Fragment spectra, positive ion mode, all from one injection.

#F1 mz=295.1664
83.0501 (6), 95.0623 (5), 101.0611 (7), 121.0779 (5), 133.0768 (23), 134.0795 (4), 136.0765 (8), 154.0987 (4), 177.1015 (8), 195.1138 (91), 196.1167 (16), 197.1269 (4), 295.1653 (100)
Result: [M+H]+ of C15H22N2O4; probably H-Tyr-Leu-OH, CC(C)CC(NC(=O)C(N)Cc1ccc(O)cc1)C(=O)O or a near isomer. Class: Carboxylic acids and derivatives. A better scan would help confirm this. Observed at 115 s.
Candidates for C15H22N2O4 [M+H]+, with the chance of each: H-Tyr-Leu-OH, CC(C)CC(NC(=O)C(N)Cc1ccc(O)cc1)C(=O)O: 33%; H-Tyr-Ile-OH, CCC(C)C(NC(=O)C(N)Cc1ccc(O)cc1)C(=O)O: 8%; other: 59%

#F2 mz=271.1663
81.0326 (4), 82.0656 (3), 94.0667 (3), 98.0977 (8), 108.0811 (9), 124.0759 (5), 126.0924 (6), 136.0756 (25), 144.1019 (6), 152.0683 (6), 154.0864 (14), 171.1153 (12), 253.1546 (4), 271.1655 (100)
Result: Likely formula C13H22N2O4 ([M+H]+, ion C13H23N2O4+). Observed at 129 s.
Candidates for C13H22N2O4 [M+H]+, with the chance of each: O=C(O)CCCCN=CCC=NCCCCC(=O)O (in silico): 10%; other: 90%

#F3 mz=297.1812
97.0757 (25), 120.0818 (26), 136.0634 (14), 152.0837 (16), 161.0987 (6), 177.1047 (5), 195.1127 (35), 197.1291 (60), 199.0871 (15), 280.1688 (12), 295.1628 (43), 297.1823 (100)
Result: Tentative composition C15H25N2O4+. Observed at 135 s.

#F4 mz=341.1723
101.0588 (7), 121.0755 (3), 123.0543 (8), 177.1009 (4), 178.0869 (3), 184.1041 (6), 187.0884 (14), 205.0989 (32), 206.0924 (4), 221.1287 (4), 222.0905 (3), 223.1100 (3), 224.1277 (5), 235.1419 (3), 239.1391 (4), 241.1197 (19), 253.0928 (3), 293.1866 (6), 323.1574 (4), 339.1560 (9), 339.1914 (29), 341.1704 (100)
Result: Ion formula C16H25N2O6+; adduct and structure open. A better scan would help confirm this. Observed at 142 s.

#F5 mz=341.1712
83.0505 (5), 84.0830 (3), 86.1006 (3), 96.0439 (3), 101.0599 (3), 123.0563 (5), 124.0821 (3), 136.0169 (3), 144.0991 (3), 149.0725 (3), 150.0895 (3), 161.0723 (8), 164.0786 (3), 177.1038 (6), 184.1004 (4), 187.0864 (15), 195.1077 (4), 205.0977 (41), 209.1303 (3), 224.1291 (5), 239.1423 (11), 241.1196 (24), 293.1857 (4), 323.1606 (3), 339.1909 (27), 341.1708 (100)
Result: Likely formula C16H24N2O6 ([M+H]+, ion C16H25N2O6+). A better scan would help confirm this. Observed at 143 s.

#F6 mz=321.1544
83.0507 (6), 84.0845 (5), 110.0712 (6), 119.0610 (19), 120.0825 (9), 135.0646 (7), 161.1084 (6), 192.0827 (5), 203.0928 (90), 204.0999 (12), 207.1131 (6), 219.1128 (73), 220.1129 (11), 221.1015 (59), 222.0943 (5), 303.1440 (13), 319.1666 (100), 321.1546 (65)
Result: Losses from the precursor: H2O to 303.1440. Small ions: 119.0610 C7H7N2+, 110.0712 C5H8N3+. Observed at 144 s.

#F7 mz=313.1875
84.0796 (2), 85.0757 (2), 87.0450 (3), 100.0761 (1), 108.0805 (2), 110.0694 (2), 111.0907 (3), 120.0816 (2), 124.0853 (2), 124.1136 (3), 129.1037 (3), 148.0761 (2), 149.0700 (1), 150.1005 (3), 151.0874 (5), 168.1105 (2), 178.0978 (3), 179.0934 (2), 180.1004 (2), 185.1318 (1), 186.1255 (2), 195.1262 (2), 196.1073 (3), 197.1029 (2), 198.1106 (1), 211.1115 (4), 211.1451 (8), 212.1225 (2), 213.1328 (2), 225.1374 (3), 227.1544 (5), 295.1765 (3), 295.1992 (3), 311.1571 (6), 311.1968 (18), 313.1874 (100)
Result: Losses from the precursor: H2O to 295.1765. Small ions: 151.0874 C8H11N2O+, 108.0805 C7H10N+, 87.0450 C4H7O2+. Observed at 148 s.

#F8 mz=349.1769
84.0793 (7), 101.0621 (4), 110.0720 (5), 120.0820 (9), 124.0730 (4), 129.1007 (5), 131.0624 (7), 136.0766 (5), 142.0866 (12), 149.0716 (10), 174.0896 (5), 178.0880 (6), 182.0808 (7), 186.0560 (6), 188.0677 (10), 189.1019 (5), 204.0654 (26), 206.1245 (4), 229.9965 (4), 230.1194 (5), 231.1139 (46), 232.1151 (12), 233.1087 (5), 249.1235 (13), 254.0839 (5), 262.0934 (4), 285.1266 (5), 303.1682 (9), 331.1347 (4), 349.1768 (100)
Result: Tentative composition C18H25N2O5+. Observed at 148 s.

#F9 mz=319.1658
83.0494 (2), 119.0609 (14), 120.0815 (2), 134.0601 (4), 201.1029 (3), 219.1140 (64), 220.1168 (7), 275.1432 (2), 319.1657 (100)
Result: Tentative composition C17H23N2O4+. A better scan would help confirm this. Observed at 150 s.

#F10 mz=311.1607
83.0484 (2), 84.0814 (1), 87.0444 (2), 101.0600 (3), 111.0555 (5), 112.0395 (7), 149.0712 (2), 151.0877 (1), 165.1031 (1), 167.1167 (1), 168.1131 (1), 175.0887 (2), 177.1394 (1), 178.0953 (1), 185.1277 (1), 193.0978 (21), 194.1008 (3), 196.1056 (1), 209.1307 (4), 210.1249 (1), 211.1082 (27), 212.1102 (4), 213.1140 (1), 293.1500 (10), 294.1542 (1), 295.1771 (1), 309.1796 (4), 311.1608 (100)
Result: Losses from the precursor: H2O to 293.1500. Tentative composition C15H23N2O5+. Observed at 151 s.

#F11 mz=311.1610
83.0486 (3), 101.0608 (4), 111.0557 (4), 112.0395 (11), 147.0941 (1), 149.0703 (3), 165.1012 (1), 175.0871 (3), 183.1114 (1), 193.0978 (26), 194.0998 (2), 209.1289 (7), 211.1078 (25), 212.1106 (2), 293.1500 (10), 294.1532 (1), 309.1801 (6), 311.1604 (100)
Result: Losses from the precursor: H2O to 293.1500. Tentative composition C15H23N2O5+. Observed at 152 s.

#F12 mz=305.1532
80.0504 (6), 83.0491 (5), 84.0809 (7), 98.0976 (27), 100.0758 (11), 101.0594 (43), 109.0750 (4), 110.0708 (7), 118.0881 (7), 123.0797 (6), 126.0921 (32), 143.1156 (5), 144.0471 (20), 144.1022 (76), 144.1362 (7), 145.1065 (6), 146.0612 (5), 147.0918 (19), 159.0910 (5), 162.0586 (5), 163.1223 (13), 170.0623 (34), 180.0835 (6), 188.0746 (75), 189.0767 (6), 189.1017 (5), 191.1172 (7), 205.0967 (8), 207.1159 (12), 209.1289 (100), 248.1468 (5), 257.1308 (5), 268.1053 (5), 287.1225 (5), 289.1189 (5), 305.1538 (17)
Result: Small ions: 147.0918 C9H11N2+, 144.1022 C7H14NO2+, 126.0921 C7H12NO+. Formula candidates: C13H25N2O4S+, score 0.30. Observed at 155 s.

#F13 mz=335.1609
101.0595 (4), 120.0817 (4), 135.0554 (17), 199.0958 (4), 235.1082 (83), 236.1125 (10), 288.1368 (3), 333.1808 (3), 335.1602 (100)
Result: Tentative composition C17H23N2O5+. A better scan would help confirm this. Observed at 159 s.

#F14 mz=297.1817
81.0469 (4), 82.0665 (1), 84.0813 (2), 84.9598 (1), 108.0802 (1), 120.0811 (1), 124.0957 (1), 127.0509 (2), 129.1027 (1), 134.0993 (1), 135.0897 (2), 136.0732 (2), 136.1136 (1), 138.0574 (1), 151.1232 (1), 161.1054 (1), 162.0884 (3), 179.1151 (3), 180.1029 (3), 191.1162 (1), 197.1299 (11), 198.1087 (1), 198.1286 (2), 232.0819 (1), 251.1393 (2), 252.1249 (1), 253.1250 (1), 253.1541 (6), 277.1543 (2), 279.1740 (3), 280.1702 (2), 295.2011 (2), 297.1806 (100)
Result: Losses from the precursor: C2H7N to 252.1249, C2H6O to 251.1393, C6H10O4 to 151.1232. Tentative composition C15H25N2O4+. A better scan would help confirm this. Observed at 161 s.

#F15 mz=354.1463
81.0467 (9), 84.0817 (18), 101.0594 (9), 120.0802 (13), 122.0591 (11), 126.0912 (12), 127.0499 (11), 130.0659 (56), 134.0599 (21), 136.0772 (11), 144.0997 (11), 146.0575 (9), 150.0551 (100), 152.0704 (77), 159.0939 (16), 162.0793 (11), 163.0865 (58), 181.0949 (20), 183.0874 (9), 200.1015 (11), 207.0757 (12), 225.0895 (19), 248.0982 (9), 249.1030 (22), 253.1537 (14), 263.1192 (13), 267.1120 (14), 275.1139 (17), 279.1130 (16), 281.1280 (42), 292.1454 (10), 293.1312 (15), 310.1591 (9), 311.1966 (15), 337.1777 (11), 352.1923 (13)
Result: Likely formula C19H19N3O4 ([M+H]+, ion C19H20N3O4+). Observed at 163 s.
Candidates for C19H19N3O4 [M+H]+, with the chance of each: Cc1ncc(CO)c(C2NC(C(=O)O)Cc3c2[nH]c2ccccc32)c1O: 46%; Cc1ncc(CO)c(C=NC(Cc2c[nH]c3ccccc23)C(=O)O)c1O: 9%; O=C(O)C1=CC(=CC=NC(Cc2c[nH]c3ccccc23)C(=O)O)CCN1: 3%; other: 42%

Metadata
Species: Homo sapiens
Mass spectrometer: maXis
Preparation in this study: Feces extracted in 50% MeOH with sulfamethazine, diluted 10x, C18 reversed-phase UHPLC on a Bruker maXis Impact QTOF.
Run details: extract: 50% methanol; clinical group: HIV infection with opioid and methamphetamine addiction; material: feces; method: C18 RP-UHPLC, Bruker maXis Impact; treatment: no buffer
Project: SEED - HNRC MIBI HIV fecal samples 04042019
